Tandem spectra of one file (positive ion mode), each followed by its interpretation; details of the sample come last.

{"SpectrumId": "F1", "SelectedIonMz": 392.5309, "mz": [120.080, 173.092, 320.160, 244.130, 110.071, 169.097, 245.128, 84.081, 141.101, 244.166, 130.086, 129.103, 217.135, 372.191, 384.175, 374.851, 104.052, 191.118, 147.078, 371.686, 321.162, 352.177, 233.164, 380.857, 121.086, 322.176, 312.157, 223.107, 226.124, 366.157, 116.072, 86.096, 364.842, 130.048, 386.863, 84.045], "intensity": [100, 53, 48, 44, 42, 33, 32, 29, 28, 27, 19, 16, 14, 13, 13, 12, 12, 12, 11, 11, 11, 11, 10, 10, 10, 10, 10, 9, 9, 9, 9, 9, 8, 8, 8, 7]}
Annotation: Low-mass fragments fit 86.096 C5H12N+, 84.081 C5H10N+, 84.045 C4H6NO+. Commonly read as 84.081 (lysine or pipecolate immonium), though other structures fit. No formula scored well. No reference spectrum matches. RT 1.9 min.

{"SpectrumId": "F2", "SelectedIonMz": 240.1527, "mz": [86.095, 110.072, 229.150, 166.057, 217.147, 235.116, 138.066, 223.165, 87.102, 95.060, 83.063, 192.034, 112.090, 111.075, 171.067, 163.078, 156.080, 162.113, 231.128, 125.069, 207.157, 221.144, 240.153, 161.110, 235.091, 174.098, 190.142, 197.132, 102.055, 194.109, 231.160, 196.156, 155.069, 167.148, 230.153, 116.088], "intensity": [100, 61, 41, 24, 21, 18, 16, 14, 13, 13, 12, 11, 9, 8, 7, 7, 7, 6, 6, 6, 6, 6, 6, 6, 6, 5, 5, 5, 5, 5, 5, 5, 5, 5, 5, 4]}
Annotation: Low-mass fragments fit 95.060 C5H7N2+, 86.095 C5H12N+. Commonly read as 86.095 (leucine or isoleucine immonium), though other structures fit. No formula scored well. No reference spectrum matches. RT 1.8 min.

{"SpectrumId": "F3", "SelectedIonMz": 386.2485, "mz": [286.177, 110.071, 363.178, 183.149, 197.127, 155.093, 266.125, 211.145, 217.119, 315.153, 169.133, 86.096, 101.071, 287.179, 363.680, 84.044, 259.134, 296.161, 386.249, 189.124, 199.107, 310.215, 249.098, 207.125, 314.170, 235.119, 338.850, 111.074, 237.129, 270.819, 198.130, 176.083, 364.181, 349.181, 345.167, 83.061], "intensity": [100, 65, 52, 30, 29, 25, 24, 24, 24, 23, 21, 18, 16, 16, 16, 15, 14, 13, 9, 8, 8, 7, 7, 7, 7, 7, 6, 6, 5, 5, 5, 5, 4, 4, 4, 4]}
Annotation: Low-mass fragments fit 101.071 C4H9N2O+, 86.096 C5H12N+, 84.044 C4H6NO+. Commonly read as 86.096 (leucine or isoleucine immonium), though other structures fit. No formula scored well. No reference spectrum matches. RT 1.8 min.

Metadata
Organism listed for the study: Homo sapiens
Mass spectrometer: maXis
Study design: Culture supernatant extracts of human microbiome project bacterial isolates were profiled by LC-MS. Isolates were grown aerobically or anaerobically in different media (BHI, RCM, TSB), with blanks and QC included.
Setting: aerobic
Method: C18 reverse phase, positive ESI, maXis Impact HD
Material: culture supernatant
Strain: Staphylococcus aureus MRSA177
Extract: SPE, 100% methanol elution
Medium: tryptic soy broth
Data set: HMP cultures full set
Keywords: bacteria, cultures, gut
